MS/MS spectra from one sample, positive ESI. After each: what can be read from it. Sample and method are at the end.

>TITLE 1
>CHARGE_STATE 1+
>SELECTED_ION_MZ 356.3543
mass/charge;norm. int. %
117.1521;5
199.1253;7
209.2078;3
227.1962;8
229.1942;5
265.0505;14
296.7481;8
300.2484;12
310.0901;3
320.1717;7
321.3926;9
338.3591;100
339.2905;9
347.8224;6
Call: Composition C22H46NO2+; not identified further. Some main peaks are unassigned, so the spectrum may be mixed. Observed at 5.3 min.

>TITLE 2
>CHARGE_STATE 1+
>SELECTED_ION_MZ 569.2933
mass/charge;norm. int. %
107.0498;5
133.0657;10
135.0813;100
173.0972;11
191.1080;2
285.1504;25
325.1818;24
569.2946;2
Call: Tentatively CC(C)(c1ccc(O)cc1)c1ccc(OCC(O)COc2ccc(C(C)(C)c3ccc(OCC4CO4)cc3)cc2)cc1 or a related isomer (C36H40O6, [M+H]+). Likely class: Benzene and substituted derivatives. (p = 0.51). Observed at 5.4 min.
Peaks:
569.2946 C36H41O6+ (precursor)
325.1818 C21H25O3+
285.1504 C18H21O3+
173.0972 C12H13O+
135.0813 C9H11O+
133.0657 C9H9O+
107.0498 C7H7O+
Ranked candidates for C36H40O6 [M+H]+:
0.30 CC1(C)c2ccc(cc2)OCC(O)COc2ccc(cc2)C(C)(C)c2ccc(cc2)OCC(O)COc2ccc1cc2
0.25 CC(C)(c1ccc(O)cc1)c1ccc(OCC(O)COc2ccc(C(C)(C)c3ccc(OCC4CO4)cc3)cc2)cc1
0.45 other

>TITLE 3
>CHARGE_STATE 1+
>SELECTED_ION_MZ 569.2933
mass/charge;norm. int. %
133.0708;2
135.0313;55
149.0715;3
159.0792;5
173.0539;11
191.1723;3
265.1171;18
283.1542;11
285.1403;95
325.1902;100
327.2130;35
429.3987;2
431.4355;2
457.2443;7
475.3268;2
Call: Tentative composition C36H41O6+. A better scan would help confirm this. Some main peaks are unassigned, so the spectrum may be mixed. Observed at 5.4 min.

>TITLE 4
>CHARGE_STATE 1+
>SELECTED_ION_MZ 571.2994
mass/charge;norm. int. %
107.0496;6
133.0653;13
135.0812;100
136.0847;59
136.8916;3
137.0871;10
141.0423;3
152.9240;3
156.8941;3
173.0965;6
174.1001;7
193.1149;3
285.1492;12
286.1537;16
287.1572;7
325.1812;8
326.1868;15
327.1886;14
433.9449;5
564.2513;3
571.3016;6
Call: Tentative composition C36H41O6+. What was isolated is the M+2 isotope of that ion. Observed at 5.5 min.

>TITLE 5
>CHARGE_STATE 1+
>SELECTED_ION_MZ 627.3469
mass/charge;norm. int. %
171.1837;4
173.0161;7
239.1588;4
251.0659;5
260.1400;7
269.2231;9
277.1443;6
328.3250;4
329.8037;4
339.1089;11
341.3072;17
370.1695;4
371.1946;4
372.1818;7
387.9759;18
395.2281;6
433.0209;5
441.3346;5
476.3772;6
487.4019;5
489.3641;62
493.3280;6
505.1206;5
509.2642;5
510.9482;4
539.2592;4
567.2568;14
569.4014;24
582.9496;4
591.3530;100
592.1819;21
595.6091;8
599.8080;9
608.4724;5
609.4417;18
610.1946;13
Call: Composition C38H47N2O6+; not identified further. Another ion of the same compound would help confirm this. Some main peaks are unassigned, so the spectrum may be mixed. Observed at 5.5 min.

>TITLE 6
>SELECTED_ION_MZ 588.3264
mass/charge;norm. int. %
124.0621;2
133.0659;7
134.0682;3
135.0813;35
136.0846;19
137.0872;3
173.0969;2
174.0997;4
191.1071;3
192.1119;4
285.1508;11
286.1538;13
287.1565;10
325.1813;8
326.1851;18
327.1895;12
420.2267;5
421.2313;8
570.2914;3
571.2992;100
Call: Tentative composition C36H44NO6+. What was isolated is the M+2 isotope of that ion. Observed at 5.5 min.

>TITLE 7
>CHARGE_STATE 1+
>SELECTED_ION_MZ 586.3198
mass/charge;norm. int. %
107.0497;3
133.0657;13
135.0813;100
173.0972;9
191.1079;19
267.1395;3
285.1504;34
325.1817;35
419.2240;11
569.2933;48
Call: Tentatively CC(C)(c1ccc(O)cc1)c1ccc(OCC(O)COc2ccc(C(C)(C)c3ccc(OCC4CO4)cc3)cc2)cc1 or a related isomer (C36H40O6, [M+NH4]+). Likely class: Benzene and substituted derivatives. (p = 0.50). Observed at 5.5 min.
Peaks:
569.2933 C36H41O6+ (NH3 lost)
419.2240 C27H31O4+
325.1817 C21H25O3+
285.1504 C18H21O3+
191.1079 C12H15O2+
173.0972 C12H13O+
135.0813 C9H11O+
133.0657 C9H9O+
Ranked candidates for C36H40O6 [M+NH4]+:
0.39 CC(C)(c1ccc(O)cc1)c1ccc(OCC(O)COc2ccc(C(C)(C)c3ccc(OCC4CO4)cc3)cc2)cc1
0.32 CC1(C)c2ccc(cc2)OCC(O)COc2ccc(cc2)C(C)(C)c2ccc(cc2)OCC(O)COc2ccc1cc2
0.29 other

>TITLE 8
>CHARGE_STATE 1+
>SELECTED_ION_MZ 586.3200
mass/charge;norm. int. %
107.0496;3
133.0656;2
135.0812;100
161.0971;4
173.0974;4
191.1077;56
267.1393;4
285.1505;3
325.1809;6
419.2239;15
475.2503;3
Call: Tentatively CC(C)(c1ccc(O)cc1)c1ccc(OCC(O)COc2ccc(C(C)(C)c3ccc(OCC4CO4)cc3)cc2)cc1 (C36H40O6, [M+NH4]+). Likely class: Benzene and substituted derivatives. (p = 0.57). Observed at 5.7 min.
Peaks:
419.2239 C27H31O4+
325.1809 C21H25O3+
267.1393 C18H19O2+
191.1077 C12H15O2+
135.0812 C9H11O+
Ranked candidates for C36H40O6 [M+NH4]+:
0.57 CC(C)(c1ccc(O)cc1)c1ccc(OCC(O)COc2ccc(C(C)(C)c3ccc(OCC4CO4)cc3)cc2)cc1
0.12 CC1(C)c2ccc(cc2)OCC(O)COc2ccc(cc2)C(C)(C)c2ccc(cc2)OCC(O)COc2ccc1cc2
0.31 other

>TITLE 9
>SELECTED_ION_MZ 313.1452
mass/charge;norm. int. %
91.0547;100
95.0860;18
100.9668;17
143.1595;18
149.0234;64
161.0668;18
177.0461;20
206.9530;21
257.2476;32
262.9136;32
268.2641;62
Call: Tentatively Benzyl butyl phthalate, CCCCOC(=O)c1ccccc1C(=O)OCc1ccccc1 or a related isomer (C19H20O4, [M+H]+). Observed at 5.8 min.

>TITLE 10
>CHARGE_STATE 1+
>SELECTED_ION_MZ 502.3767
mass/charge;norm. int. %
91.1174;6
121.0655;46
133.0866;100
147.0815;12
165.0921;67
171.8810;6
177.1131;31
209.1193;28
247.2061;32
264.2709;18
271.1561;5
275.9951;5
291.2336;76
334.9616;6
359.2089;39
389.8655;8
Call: Tentatively CCCCCCCCCc1ccc(OCCOCCOCCOCCOCCOCCO)cc1 or a related isomer (C27H48O7, [M+NH4]+). Likely class: Benzene and substituted derivatives. (p = 0.51). Observed at 5.8 min.
Peaks:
359.2089 C18H31O7+
271.1561 C14H23O5+
264.2709 C18H34N+
209.1193 C12H17O3+
165.0921 C10H13O2+
147.0815 C10H11O+
121.0655 C8H9O+
Ranked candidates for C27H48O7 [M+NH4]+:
0.37 CCCCCCCCCc1ccc(OCCOCCOCCOCCOCCOCCO)cc1
0.29 CCCCCCC(C)(C)c1ccc(OCCOCCOCCOCCOCCOCCO)cc1
0.04 CCC(C)CCC(CC)c1ccc(OCCOCCOCCOCCOCCOCCO)cc1
0.30 other

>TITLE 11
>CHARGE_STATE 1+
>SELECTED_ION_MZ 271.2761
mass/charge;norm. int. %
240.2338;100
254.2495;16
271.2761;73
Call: Tentatively N-[3-(methylamino)propyl]dodecanamide, CCCCCCCCCCCC(=O)NCCCNC or a related isomer (C16H34N2O, [M+H]+). (p = 0.67). Observed at 5.8 min.
Peaks:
271.2761 C16H35N2O+ (precursor)
254.2495 C16H32NO+ (NH3 lost)
240.2338 C15H30NO+ (CH5N lost)
Ranked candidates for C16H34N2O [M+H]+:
0.67 N-[3-(methylamino)propyl]dodecanamide, CCCCCCCCCCCC(=O)NCCCNC
0.33 other

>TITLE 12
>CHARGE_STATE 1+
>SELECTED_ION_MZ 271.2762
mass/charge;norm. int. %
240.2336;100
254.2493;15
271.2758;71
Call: Tentatively N-[3-(methylamino)propyl]dodecanamide, CCCCCCCCCCCC(=O)NCCCNC or a related isomer (C16H34N2O, [M+H]+). (p = 0.67). Observed at 6.0 min.
Peaks:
271.2758 C16H35N2O+ (precursor)
254.2493 C16H32NO+ (NH3 lost)
240.2336 C15H30NO+ (CH5N lost)
Ranked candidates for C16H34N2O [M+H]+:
0.67 N-[3-(methylamino)propyl]dodecanamide, CCCCCCCCCCCC(=O)NCCCNC
0.33 other

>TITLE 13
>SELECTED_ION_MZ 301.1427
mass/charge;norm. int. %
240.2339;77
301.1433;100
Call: Tentative composition C16H22NaO4+. Observed at 6.1 min.

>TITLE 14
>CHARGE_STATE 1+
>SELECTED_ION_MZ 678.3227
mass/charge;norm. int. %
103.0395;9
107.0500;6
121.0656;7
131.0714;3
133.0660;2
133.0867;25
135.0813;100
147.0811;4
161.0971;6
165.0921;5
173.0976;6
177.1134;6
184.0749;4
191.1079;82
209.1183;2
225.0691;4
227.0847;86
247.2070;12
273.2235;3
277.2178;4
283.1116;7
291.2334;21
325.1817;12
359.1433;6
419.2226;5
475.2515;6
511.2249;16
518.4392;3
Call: [M+NH4]+ of C39H45ClO7, probably CC(C)(c1ccc(OCC(O)CCl)cc1)c1ccc(OCC(O)COc2ccc(C(C)(C)c3ccc(OCC4CO4)cc3)cc2)cc1. Likely class: Benzene and substituted derivatives. (p = 0.71). Observed at 6.3 min.
Peaks:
475.2515 C30H35O5+
419.2226 C21H36ClO6+
359.1433 C21H24ClO3+
325.1817 C21H25O3+
291.2334 C19H31O2+
283.1116 C15H20ClO3+
247.2070 C17H27O+
227.0847 C12H16ClO2+
191.1079 C12H15O2+
173.0976 C12H13O+
165.0921 C10H13O2+
161.0971 C11H13O+
147.0811 C10H11O+
135.0813 C9H11O+
121.0656 C8H9O+
107.0500 C7H7O+
103.0395 C4H7O3+
Ranked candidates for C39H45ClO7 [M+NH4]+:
0.71 CC(C)(c1ccc(OCC(O)CCl)cc1)c1ccc(OCC(O)COc2ccc(C(C)(C)c3ccc(OCC4CO4)cc3)cc2)cc1
0.29 other

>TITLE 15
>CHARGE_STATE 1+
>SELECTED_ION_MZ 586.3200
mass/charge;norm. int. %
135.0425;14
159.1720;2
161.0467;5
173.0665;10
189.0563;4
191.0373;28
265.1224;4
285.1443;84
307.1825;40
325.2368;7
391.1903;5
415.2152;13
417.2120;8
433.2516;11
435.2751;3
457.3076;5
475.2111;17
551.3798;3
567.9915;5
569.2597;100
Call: Composition C36H44NO6+; not identified further. A better scan would help confirm this. Some main peaks are unassigned, so the spectrum may be mixed. Observed at 6.3 min.

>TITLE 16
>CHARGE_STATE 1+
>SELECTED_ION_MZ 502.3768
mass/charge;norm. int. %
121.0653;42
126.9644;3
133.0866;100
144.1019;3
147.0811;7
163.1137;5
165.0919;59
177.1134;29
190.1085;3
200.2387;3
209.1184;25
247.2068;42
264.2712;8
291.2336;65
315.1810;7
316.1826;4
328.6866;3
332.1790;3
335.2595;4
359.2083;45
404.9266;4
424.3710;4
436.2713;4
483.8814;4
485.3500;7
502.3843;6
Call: Tentatively CCCCCCCCCc1ccc(OCCOCCOCCOCCOCCOCCO)cc1 or a related isomer (C27H48O7, [M+NH4]+). Likely class: Benzene and substituted derivatives. (p = 0.51). Observed at 6.4 min.
Peaks:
485.3500 C27H49O7+ (NH3 lost)
359.2083 C18H31O7+
247.2068 C17H27O+
209.1184 C12H17O3+
165.0919 C10H13O2+
163.1137 C11H15O+
147.0811 C10H11O+
121.0653 C8H9O+
Ranked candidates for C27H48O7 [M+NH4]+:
0.37 CCCCCCCCCc1ccc(OCCOCCOCCOCCOCCOCCO)cc1
0.29 CCCCCCC(C)(C)c1ccc(OCCOCCOCCOCCOCCOCCO)cc1
0.04 CCC(C)CCC(CC)c1ccc(OCCOCCOCCOCCOCCOCCO)cc1
0.30 other

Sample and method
Sample origin: Homo sapiens
Mass spectrometer: LTQ Orbitrap Velos
Time: 48 h
Strain: HEK293T
Material: cells
Treatment: viral protein E plasmid
Title: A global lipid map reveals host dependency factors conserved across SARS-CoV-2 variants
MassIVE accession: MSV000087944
